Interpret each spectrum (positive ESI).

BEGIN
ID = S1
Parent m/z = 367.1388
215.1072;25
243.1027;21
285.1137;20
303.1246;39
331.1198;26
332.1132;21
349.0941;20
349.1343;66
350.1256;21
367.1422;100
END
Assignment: Not annotated. RT 3.5 min.

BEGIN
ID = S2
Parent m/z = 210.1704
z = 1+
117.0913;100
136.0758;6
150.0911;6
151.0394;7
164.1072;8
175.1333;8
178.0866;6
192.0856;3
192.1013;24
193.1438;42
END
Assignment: C9H24NO4+; most likely C9H20O4 as [M+NH4]+. No structure assigned. This scan alone may not settle the call. RT 3.5 min.
Fragment ions: 193.1438 = C9H21O4+ | 175.1333 = C9H19O3+ | 117.0913 = C6H13O2+

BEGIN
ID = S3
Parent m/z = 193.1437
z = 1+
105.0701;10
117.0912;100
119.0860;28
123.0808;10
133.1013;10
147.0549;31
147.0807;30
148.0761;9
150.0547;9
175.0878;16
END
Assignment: C9H21O4+; most likely C9H20O4 as [M+H]+. No structure assigned. RT 3.5 min.

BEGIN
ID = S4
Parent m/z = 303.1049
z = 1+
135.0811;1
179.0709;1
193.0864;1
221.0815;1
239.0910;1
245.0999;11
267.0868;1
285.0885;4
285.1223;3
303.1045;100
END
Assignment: C11H20NaO8+; most likely C11H20O8 as [M+Na]+. No structure assigned. This scan alone may not settle the call. RT 3.5 min.
Fragment ions: 303.1045 = C11H20NaO8+ precursor | 245.0999 = C9H18NaO6+ | 179.0709 = C10H11O3+ | 135.0811 = C9H11O+

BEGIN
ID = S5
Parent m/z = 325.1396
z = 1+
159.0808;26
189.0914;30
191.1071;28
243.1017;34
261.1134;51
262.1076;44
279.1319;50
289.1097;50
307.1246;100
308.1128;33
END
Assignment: Reads as metal adduct ion. RT 3.6 min.

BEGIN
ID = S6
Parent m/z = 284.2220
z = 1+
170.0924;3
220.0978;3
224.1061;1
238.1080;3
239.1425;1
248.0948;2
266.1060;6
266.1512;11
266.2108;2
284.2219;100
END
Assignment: Losses from the precursor: H2O to 266.2108. RT 3.6 min.

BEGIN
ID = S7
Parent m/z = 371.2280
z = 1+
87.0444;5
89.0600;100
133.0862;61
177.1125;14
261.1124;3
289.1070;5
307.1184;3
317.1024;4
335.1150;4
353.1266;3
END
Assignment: [M+H]+ of C16H34O9; best candidate, uncertain: Octaethylene glycol, OCCOCCOCCOCCOCCOCCOCCOCCO. RT 3.6 min.
Chance of each structure for C16H34O9 [M+H]+: 0.64 Octaethylene glycol, OCCOCCOCCOCCOCCOCCOCCOCCO | 0.36 not listed
Fragment ions: 177.1125 = C8H17O4+ | 133.0862 = C6H13O3+ | 89.0600 = C4H9O2+ | 87.0444 = C4H7O2+

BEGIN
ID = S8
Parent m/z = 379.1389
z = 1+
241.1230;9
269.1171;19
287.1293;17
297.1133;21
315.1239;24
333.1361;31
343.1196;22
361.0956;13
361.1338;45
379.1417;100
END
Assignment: Losses from the precursor: CH2O2 + H2O to 315.1239. RT 3.6 min.

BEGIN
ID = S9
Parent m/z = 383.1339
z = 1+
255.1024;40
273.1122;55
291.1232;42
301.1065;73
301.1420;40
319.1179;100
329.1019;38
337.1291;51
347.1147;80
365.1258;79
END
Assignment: Losses from the precursor: CH2O2 to 337.1291, 3 H2O to 329.1019, CH2O2 + H2O to 319.1179. RT 3.7 min.

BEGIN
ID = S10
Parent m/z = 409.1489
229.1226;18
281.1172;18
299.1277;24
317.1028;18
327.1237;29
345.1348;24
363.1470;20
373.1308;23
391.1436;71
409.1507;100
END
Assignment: C20H25O9+; most likely C20H24O9 as [M+H]+. No structure assigned. RT 3.7 min.
Chance of each structure for C20H24O9 [M+H]+: 0.16 Eurycomanone, C=C1C(O)C2(O)OCC34C(CC5C(C)=CC(=O)C(O)C5(C)C23)OC(=O)C(O)C14O | 0.05 CC1C(=O)OC2C(O)C34C5CC(C(C)(C)C)C36CC(=O)OC6OC4(C(=O)O5)C12O | 0.79 not listed
Fragment ions: 409.1507 = C20H25O9+ precursor | 345.1348 = C19H21O6+ | 327.1237 = C19H19O5+ | 317.1028 = C17H17O6+ | 299.1277 = C18H19O4+ | 281.1172 = C18H17O3+ | 229.1226 = C15H17O2+

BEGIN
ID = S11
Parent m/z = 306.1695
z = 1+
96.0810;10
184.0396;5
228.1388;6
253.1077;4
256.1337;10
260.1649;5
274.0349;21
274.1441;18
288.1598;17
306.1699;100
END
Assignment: C17H24NO4+; most likely C17H23NO4 as [M+H]+. No structure assigned. RT 3.7 min.
Fragment ions: 306.1699 = C17H24NO4+ precursor | 288.1598 = C17H22NO3+ | 274.1441 = C16H20NO3+ | 260.1649 = C16H22NO2+ | 256.1337 = C16H18NO2+ | 228.1388 = C15H18NO+ | 96.0810 = C6H10N+

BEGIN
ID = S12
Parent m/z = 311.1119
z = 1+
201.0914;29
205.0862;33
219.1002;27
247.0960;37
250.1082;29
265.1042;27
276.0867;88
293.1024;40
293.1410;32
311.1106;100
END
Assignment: Losses from the precursor: H2O to 293.1024, CH2O2 + H2O to 247.0960. RT 3.8 min.

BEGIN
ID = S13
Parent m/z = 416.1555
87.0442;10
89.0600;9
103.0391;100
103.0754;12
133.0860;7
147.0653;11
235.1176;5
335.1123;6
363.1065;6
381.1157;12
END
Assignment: C18H26NO10+; most likely C18H22O10 as [M+NH4]+. No structure assigned. RT 3.8 min.
Fragment ions: 363.1065 = C18H19O8+ | 335.1123 = C17H19O7+ | 235.1176 = C10H19O6+ | 147.0653 = C6H11O4+ | 133.0860 = C6H13O3+ | 103.0754 = C5H11O2+ | 103.0391 = C4H7O3+ | 89.0600 = C4H9O2+ | 87.0442 = C4H7O2+

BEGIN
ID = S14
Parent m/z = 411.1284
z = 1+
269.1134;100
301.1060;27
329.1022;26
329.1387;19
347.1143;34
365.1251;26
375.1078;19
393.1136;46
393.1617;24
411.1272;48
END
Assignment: C19H23O10+; most likely C19H22O10 as [M+H]+. No structure assigned. RT 3.8 min.
Fragment ions: 411.1272 = C19H23O10+ precursor | 375.1078 = C19H19O8+ | 365.1251 = C18H21O8+ | 347.1143 = C18H19O7+ | 329.1022 = C18H17O6+ | 301.1060 = C17H17O5+

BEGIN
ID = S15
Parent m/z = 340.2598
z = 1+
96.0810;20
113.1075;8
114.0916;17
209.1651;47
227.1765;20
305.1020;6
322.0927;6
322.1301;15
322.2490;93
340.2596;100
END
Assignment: [M+H]+ of C18H33N3O3; best candidate, uncertain: O=C1CCCCCNC(=O)CCCCCNC(=O)CCCCCN1. RT 3.8 min.
Chance of each structure: 0.68 O=C1CCCCCNC(=O)CCCCCNC(=O)CCCCCN1 as [M+H]+ | 0.03 6-[6-(6-aminohexanoylamino)hexanoylamino]hexanoic acid, NCCCCCC(=O)NCCCCCC(=O)NCCCCCC(=O)O as [M+H-H2O]+ | 0.29 not listed
Fragment ions: 340.2596 = C18H34N3O3+ precursor | 322.2490 = C18H32N3O2+ | 227.1765 = C12H23N2O2+ | 209.1651 = C12H21N2O+ | 114.0916 = C6H12NO+ | 113.1075 = C6H13N2+ | 96.0810 = C6H10N+

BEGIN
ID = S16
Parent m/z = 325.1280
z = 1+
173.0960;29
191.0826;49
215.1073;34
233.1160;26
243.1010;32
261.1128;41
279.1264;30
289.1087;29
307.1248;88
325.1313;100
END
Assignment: Losses from the precursor: CH2O2 + H2O to 261.1128. RT 3.8 min.

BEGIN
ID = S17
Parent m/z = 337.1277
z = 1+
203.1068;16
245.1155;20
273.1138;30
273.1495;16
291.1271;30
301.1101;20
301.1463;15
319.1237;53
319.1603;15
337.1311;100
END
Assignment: No confident match or formula. RT 3.8 min.

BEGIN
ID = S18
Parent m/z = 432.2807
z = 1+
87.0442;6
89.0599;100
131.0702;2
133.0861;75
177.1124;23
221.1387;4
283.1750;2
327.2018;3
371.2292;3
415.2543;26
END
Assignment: [M+NH4]+ of C18H38O10, probably Nonaethylene glycol, OCCOCCOCCOCCOCCOCCOCCOCCOCCO. RT 3.8 min.
Chance of each structure for C18H38O10 [M+NH4]+: 0.88 Nonaethylene glycol, OCCOCCOCCOCCOCCOCCOCCOCCOCCO | 0.12 not listed
Fragment ions: 415.2543 = C18H39O10+ | 221.1387 = C10H21O5+ (piece *CCOCCOCCOCCOCCO) | 177.1124 = C8H17O4+ (piece *CCOCCOCCOCCO) | 133.0861 = C6H13O3+ (piece *CCOCCOCCO) | 89.0599 = C4H9O2+ (piece *CCOCCO) | 87.0442 = C4H7O2+

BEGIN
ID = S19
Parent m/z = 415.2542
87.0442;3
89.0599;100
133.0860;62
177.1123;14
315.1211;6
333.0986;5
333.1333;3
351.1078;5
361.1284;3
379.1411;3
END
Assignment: [M+H]+ of C18H38O10, probably Nonaethylene glycol, OCCOCCOCCOCCOCCOCCOCCOCCOCCO. RT 3.8 min.
Chance of each structure for C18H38O10 [M+H]+: 0.88 Nonaethylene glycol, OCCOCCOCCOCCOCCOCCOCCOCCOCCO | 0.12 not listed
Fragment ions: 177.1123 = C8H17O4+ (piece *CCOCCOCCOCCO) | 133.0860 = C6H13O3+ (piece *CCOCCOCCO) | 89.0599 = C4H9O2+ (piece *CCOCCO)

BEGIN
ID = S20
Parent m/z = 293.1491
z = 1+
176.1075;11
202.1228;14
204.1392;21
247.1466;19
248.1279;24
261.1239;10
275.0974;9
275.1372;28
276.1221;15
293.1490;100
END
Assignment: Composition C15H21N2O4+; not identified further. RT 3.9 min.
Chance of each structure for C15H20N2O4 [M+H]+: 0.16 Bripiodionen, CC(C)C1OC(=C2C(=O)C(CC(N)=O)N=C2O)C=CC1C | 0.13 Epiderstatin, CC1CC(C)C(O)=NC1=CC(=O)CC1CC(=O)N=C(O)C1 | 0.04 CC1CC(C)C(O)=C(C(=N)CC2CC(=O)NC(=O)C2)C1=O | 0.67 not listed
Fragment ions: 293.1490 = C15H21N2O4+ precursor | 261.1239 = C14H17N2O3+ | 248.1279 = C14H18NO3+ | 204.1392 = C13H18NO+ | 202.1228 = C13H16NO+ | 176.1075 = C11H14NO+

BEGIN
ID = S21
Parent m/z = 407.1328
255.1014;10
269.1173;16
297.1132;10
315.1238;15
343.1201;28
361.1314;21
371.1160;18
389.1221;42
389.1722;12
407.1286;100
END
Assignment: Losses from the precursor: H2O to 389.1221. RT 3.9 min.

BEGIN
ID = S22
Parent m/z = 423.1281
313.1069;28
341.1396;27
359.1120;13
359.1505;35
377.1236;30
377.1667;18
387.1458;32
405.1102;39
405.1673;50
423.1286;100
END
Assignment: Ion formula probably C20H23O10+. This scan alone may not settle the call. RT 3.9 min.
Fragment ions: 423.1286 = C20H23O10+ precursor | 377.1236 = C19H21O8+ | 359.1120 = C19H19O7+ | 313.1069 = C18H17O5+

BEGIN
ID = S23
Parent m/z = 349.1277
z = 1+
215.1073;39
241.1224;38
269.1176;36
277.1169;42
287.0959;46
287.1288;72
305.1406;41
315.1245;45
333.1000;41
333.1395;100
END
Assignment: Ion formula probably C18H21O7+. Possibly formed in the source. RT 3.9 min.
Fragment ions: 287.1288 = C17H19O4+ | 269.1176 = C17H17O3+ | 241.1224 = C16H17O2+ | 215.1073 = C14H15O2+

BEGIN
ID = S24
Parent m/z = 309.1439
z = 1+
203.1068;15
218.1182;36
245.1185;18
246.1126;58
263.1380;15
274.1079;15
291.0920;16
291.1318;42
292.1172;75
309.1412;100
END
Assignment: Losses from the precursor: NH3 to 292.1172, H2O + NH3 to 274.1079, CH2O2 to 263.1380. RT 3.9 min.

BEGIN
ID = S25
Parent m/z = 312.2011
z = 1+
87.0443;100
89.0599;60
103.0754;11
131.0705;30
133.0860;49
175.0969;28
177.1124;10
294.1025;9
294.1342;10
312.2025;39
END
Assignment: C13H30NO7+; most likely C13H26O7 as [M+NH4]+. No structure assigned. RT 3.9 min.
Chance of each structure for C13H26O7 [M+NH4]+: 0.29 COCCOCCOCCOCCOCCC(=O)OC | 0.04 OCCOCCOCCOCCOCCOCC1CO1 | 0.04 COCCOCCOCCOCCOCCOCC=O | 0.63 not listed
Fragment ions: 312.2025 = C13H30NO7+ precursor | 177.1124 = C8H17O4+ | 133.0860 = C6H13O3+ | 131.0705 = C6H11O3+ | 103.0754 = C5H11O2+ | 89.0599 = C4H9O2+ | 87.0443 = C4H7O2+

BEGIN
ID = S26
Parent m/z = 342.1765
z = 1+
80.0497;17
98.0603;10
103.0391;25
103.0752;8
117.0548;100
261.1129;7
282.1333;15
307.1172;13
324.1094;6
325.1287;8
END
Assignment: Ion formula probably C13H28NO9+. RT 3.9 min.
Chance of each structure for C13H24O9 [M+NH4]+: 0.27 COC(=O)COCCOCCOCCOCCOCC(=O)O | 0.73 not listed
Fragment ions: 117.0548 = C5H9O3+ | 103.0752 = C5H11O2+ | 103.0391 = C4H7O3+

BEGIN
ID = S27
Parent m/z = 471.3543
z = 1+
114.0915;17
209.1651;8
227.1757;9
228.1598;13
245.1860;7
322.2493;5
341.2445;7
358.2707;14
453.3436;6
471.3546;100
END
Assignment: [M+H]+ of C24H46N4O5, probably NCCCCCC(=O)NCCCCCC(=O)NCCCCCC(=O)NCCCCCC(=O)O. RT 4.0 min.
Chance of each structure for C24H46N4O5 [M+H]+: 0.77 NCCCCCC(=O)NCCCCCC(=O)NCCCCCC(=O)NCCCCCC(=O)O | 0.23 not listed
Fragment ions: 471.3546 = C24H47N4O5+ precursor | 453.3436 = C24H45N4O4+ | 358.2707 = C18H36N3O4+ (piece *NCCCCCC(=O)NCCCCCC(=O)NCCCCCC(=O)O) | 341.2445 = C18H33N2O4+ (piece *CCCCCC(=O)NCCCCCC(=O)NCCCCCC(=O)O) | 322.2493 = C18H32N3O2+ | 245.1860 = C12H25N2O3+ (piece *NCCCCCC(=O)NCCCCCC(=O)O) | 228.1598 = C12H22NO3+ (piece *CCCCCC(=O)NCCCCCC(=O)O) | 227.1757 = C12H23N2O2+ (piece *C(=O)CCCCCNC(=O)CCCCCN) | 209.1651 = C12H21N2O+ | 114.0915 = C6H12NO+ (piece *C(=O)CCCCCN)

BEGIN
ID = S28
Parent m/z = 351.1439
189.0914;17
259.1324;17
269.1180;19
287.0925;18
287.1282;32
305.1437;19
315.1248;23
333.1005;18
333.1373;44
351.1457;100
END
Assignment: C18H23O7+; most likely C18H22O7 as [M+H]+. No structure assigned. RT 4.0 min.
Chance of each structure for C18H22O7 [M+H]+: 0.07 CCc1oc(=O)cc2c1CC1OC(=O)C3(C)C(O)C(O)C(O)C2(C)C13 | 0.03 CC1C(=O)OC2CC34C5CC(C(C)(C)C)C3C(=O)OC4(C(=O)O5)C21O | 0.90 not listed
Fragment ions: 351.1457 = C18H23O7+ precursor | 315.1248 = C18H19O5+ | 287.1282 = C17H19O4+ | 287.0925 = C16H15O5+ | 269.1180 = C17H17O3+ | 259.1324 = C16H19O3+ | 189.0914 = C12H13O2+

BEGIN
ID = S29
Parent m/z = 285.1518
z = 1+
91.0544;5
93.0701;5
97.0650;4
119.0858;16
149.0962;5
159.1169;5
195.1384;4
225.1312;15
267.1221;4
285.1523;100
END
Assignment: Ion formula probably C15H25O3S+. RT 4.0 min.
Fragment ions: 285.1523 = C15H25O3S+ precursor | 225.1312 = C13H21OS+ | 195.1384 = C12H19O2+ | 159.1169 = C12H15+ | 149.0962 = C10H13O+ | 119.0858 = C9H11+ | 97.0650 = C6H9O+ | 93.0701 = C7H9+ | 91.0544 = C7H7+

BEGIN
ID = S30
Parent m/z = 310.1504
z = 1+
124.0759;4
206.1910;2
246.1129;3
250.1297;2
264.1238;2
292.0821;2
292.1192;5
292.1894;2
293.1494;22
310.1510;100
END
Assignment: Unassigned. RT 4.0 min.

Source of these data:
Source given for the study: environmental samples
MS platform: Q-Exactive
Preparation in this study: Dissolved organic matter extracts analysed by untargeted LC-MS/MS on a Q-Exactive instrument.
Sample: method: Q-Exactive LC-MS/MS; material: seawater dissolved organic matter extract
Study: DOM Scripps Pier - 02162016
